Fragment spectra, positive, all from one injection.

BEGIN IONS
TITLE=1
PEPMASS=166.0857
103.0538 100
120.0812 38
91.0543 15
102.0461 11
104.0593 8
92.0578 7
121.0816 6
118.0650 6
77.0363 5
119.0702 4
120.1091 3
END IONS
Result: Tentatively Phenylalanine, NC(Cc1ccccc1)C(=O)O (C9H11NO2, [M+H]+). tR 19 s.
Assigned peaks: 120.0812 C8H10N+; 118.0650 C8H8N+; 103.0538 C8H7+; 102.0461 C8H6+•; 91.0543 C7H7+
Candidates for C9H11NO2 [M+H]+, with the chance of each: Phenylalanine, NC(Cc1ccccc1)C(=O)O (68%); not listed (32%)

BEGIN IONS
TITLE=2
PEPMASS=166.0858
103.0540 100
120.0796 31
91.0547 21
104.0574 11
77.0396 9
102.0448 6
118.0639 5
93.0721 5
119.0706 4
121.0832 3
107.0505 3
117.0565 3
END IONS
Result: Tentatively Phenylalanine, NC(Cc1ccccc1)C(=O)O or a related isomer (C9H11NO2, [M+H]+). This scan alone may not settle the call. tR 22 s.
Assigned peaks: 120.0796 C8H10N+; 118.0639 C8H8N+; 103.0540 C8H7+; 91.0547 C7H7+
Candidates for C9H11NO2 [M+H]+, with the chance of each: Phenylalanine, NC(Cc1ccccc1)C(=O)O (29%); not listed (71%)

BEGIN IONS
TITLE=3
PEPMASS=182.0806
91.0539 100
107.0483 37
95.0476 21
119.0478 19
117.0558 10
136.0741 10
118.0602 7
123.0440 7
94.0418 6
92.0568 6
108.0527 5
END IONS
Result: Ion formula probably C9H12NO3+. The call may need more than this one scan. tR 22 s.
Assigned peaks: 123.0440 C7H7O2+; 119.0478 C8H7O+; 107.0483 C7H7O+; 91.0539 C7H7+

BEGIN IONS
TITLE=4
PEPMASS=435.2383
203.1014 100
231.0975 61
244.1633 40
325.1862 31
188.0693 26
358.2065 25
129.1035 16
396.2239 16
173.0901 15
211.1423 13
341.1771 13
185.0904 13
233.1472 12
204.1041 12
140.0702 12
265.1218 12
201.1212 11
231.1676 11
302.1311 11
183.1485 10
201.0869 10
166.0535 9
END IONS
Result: By mass alone: 140.0702 C7H10NO2+. tR 33 s.

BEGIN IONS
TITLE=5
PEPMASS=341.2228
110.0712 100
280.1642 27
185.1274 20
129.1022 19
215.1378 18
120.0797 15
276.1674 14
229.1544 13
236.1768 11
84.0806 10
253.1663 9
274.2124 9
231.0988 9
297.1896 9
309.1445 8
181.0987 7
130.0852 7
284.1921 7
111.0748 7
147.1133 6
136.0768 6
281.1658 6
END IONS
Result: By mass alone: 129.1022 C6H13N2O+, 110.0712 C5H8N3+, 84.0806 C5H10N+. Often a marker: 110.0712 (histidine immonium); isomers are possible. tR 34 s.

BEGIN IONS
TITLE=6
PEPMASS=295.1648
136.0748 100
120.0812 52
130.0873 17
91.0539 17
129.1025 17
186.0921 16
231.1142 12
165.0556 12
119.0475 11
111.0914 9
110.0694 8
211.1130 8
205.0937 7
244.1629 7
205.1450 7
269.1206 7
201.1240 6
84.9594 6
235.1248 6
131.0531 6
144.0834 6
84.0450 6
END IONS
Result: Likely formula C15H22N2O4 ([M+H]+, ion C15H23N2O4+). Class: Carboxylic acids and derivatives. tR 164 s.
Assigned peaks: 136.0748 C8H10NO+; 129.1025 C6H13N2O+; 120.0812 C8H10N+; 111.0914 C6H11N2+; 91.0539 C7H7+; 84.0450 C4H6NO+

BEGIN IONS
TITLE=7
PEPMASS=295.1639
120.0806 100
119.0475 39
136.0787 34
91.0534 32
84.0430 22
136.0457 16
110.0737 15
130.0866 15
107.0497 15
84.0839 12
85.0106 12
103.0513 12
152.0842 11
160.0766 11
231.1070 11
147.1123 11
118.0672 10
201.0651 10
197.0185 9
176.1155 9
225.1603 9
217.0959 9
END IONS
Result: Likely formula C15H22N2O4 ([M+H]+, ion C15H23N2O4+). tR 165 s.

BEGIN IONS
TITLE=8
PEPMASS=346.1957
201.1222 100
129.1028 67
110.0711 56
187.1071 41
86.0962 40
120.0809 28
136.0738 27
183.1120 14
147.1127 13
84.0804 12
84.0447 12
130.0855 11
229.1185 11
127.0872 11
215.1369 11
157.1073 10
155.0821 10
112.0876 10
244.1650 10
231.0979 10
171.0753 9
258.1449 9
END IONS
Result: Likely formula C15H27N3O6 ([M+H]+, ion C15H28N3O6+). This scan alone may not settle the call. tR 168 s.
Assigned peaks: 244.1650 C11H22N3O3+; 229.1185 C10H17N2O4+; 201.1222 C9H17N2O3+; 187.1071 C8H15N2O3+; 183.1120 C9H15N2O2+; 171.0753 C7H11N2O3+; 147.1127 C6H15N2O2+; 130.0855 C6H12NO2+; 129.1028 C6H13N2O+; 120.0809 C8H10N+; 110.0711 C5H8N3+; 86.0962 C5H12N+; 84.0804 C5H10N+; 84.0447 C4H6NO+
Candidates for C15H27N3O6 [M+H]+, with the chance of each: Asp-Ile-Val, CCC(C)C(NC(=O)C(N)CC(=O)O)C(=O)NC(C(=O)O)C(C)C (12%); Asp-Leu-Val, CC(C)CC(NC(=O)C(N)CC(=O)O)C(=O)NC(C(=O)O)C(C)C (10%); not listed (78%)

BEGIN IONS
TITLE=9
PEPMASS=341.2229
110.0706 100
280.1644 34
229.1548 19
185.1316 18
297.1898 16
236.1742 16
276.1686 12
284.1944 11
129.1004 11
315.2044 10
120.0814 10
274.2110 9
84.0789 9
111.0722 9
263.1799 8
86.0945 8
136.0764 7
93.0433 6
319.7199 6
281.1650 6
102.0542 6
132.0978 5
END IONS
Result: By mass alone: 110.0706 C5H8N3+, 102.0542 C4H8NO2+. Often a marker: 110.0706 (histidine immonium); isomers are possible. tR 168 s.

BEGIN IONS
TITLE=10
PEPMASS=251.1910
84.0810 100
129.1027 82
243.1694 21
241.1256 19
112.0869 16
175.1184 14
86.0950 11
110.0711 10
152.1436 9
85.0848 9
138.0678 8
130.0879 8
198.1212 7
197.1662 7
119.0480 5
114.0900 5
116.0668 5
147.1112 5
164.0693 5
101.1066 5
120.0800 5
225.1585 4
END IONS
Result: No confident match or formula. tR 172 s.

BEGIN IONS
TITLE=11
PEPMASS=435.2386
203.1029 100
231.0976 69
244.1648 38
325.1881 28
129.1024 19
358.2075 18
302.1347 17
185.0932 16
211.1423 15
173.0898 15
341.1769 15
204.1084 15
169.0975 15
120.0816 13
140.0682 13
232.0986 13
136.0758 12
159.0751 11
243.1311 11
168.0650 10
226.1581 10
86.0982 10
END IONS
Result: Likely magnesium adduct ion: MgC15H38N3O8Na+. tR 173 s.

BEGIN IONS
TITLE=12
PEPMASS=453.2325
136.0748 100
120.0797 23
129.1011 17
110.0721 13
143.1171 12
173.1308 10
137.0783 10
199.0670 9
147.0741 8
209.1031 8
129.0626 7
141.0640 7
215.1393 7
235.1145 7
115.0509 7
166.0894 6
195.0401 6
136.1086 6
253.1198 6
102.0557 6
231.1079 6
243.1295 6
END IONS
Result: Ion formula probably C21H33N4O7+. tR 173 s.
Assigned peaks: 243.1295 C6H19N4O6+; 231.1079 C8H15N4O4+; 215.1393 C10H19N2O3+; 209.1031 C9H13N4O2+; 195.0401 C8H7N2O4+; 143.1171 C7H15N2O+; 136.1086 C4H14N3O2+; 136.0748 C8H10NO+; 129.1011 C6H13N2O+; 120.0797 C8H10N+
Candidates for C21H32N4O7 [M+H]+, with the chance of each: CC(C)CC(NC(=O)C(N)CO)C(=O)NC(Cc1ccc(O)cc1)C(=O)NC(C)C(=O)O (22%); not listed (78%)

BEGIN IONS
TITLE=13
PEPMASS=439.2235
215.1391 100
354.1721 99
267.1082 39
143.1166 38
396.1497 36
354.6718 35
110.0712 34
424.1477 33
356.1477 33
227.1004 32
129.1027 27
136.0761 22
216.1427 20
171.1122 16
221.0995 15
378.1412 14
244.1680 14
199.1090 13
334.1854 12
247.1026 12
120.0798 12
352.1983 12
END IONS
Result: By mass alone: 171.1122 C8H15N2O2+, 120.0798 C8H10N+. tR 174 s.

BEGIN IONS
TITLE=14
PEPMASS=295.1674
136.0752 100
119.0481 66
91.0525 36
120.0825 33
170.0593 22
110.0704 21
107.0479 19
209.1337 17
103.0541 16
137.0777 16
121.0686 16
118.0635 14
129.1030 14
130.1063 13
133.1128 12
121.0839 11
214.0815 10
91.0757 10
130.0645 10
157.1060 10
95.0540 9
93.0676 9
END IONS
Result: By mass alone: 130.0645 C9H8N+, 110.0704 C5H8N3+, 103.0541 C8H7+, 91.0757 C4H11O2+. Often a marker: 110.0704 (histidine immonium); isomers are possible. tR 174 s.

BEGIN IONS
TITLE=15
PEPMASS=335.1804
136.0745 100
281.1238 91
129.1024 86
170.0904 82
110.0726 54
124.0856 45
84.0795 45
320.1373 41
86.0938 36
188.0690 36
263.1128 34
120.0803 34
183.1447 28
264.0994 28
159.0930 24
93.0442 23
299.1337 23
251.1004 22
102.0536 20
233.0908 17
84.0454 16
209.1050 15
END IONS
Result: By mass alone: 129.1024 C6H13N2O+, 120.0803 C8H10N+, 93.0442 C5H5N2+. Often a marker: 120.0803 (phenylalanine immonium); isomers are possible. tR 176 s.

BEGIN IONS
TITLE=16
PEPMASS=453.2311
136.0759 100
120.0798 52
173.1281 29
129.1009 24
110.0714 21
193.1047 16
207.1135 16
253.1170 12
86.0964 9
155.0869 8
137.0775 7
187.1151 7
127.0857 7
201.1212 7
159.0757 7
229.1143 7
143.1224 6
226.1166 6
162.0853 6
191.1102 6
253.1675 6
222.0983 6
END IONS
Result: By mass alone: 173.1281 C8H17N2O2+, 159.0757 C6H11N2O3+, 136.0759 C8H10NO+, 120.0798 C8H10N+, 86.0964 C5H12N+. Often a marker: 136.0759 (tyrosine immonium), 120.0798 (phenylalanine immonium); isomers are possible. tR 176 s.

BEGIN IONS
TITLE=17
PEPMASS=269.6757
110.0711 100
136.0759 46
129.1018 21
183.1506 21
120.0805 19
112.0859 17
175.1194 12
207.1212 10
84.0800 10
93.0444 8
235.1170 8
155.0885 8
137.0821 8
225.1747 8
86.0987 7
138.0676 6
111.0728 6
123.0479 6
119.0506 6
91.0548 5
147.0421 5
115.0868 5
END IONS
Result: No confident match or formula. tR 177 s.

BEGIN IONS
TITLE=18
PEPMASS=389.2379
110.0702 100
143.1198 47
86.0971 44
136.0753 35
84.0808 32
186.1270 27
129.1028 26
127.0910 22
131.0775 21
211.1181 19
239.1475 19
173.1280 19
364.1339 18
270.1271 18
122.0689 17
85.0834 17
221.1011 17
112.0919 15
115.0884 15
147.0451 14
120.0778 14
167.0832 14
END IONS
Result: Ion formula probably C17H33N4O6+. This ion alone may not settle the call. tR 177 s.
Assigned peaks: 239.1475 C10H23O6+; 221.1011 C9H17O6+; 211.1181 C9H15N4O2+; 186.1270 C13H16N+; 173.1280 C8H17N2O2+; 136.0753 C8H10NO+; 129.1028 C6H13N2O+; 110.0702 C5H8N3+; 86.0971 C5H12N+; 84.0808 C5H10N+

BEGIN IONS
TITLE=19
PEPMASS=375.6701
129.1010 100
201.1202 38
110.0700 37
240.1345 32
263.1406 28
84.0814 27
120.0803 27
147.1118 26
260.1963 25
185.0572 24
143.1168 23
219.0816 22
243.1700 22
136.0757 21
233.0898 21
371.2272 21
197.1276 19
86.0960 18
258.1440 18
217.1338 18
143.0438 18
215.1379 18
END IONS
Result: By mass alone: 147.1118 C6H15N2O2+, 136.0757 C8H10NO+, 120.0803 C8H10N+, 86.0960 C5H12N+. Often a marker: 136.0757 (tyrosine immonium), 120.0803 (phenylalanine immonium), 86.0960 (leucine or isoleucine immonium); isomers are possible. tR 178 s.

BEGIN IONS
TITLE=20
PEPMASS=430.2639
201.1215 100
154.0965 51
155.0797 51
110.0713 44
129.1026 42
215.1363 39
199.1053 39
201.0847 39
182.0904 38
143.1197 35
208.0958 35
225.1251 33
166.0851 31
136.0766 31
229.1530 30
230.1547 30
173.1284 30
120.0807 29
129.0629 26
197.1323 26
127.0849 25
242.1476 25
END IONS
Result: By mass alone: 173.1284 C8H17N2O2+, 154.0965 C7H12N3O+, 120.0807 C8H10N+. Often a marker: 120.0807 (phenylalanine immonium); isomers are possible. tR 179 s.

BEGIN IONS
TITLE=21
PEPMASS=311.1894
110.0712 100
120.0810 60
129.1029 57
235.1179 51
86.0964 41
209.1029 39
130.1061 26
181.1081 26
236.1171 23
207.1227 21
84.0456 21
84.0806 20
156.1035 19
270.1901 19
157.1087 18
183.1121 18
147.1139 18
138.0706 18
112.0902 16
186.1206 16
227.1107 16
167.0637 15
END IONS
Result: By mass alone: 120.0810 C8H10N+, 110.0712 C5H8N3+, 86.0964 C5H12N+, 84.0806 C5H10N+. Often a marker: 120.0810 (phenylalanine immonium), 110.0712 (histidine immonium), 86.0964 (leucine or isoleucine immonium); isomers are possible. tR 179 s.

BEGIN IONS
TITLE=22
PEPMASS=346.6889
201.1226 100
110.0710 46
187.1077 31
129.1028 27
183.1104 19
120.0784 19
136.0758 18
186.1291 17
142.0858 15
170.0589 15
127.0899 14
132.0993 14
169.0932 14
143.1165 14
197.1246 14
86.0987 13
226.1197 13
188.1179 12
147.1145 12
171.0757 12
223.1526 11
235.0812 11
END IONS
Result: By mass alone: 142.0858 C7H12NO2+, 136.0758 C8H10NO+, 110.0710 C5H8N3+. Often a marker: 136.0758 (tyrosine immonium), 110.0710 (histidine immonium); isomers are possible. tR 179 s.

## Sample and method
Sample origin: Homo sapiens
MS platform: maXis
Preparation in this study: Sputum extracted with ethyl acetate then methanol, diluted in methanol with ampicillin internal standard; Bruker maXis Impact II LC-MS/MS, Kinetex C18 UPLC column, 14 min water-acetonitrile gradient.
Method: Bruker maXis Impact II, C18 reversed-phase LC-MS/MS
Extract: ethyl acetate and methanol
Material: sputum
Clinical group: cystic fibrosis
Dataset: Longitudinal CF Sputum Samples
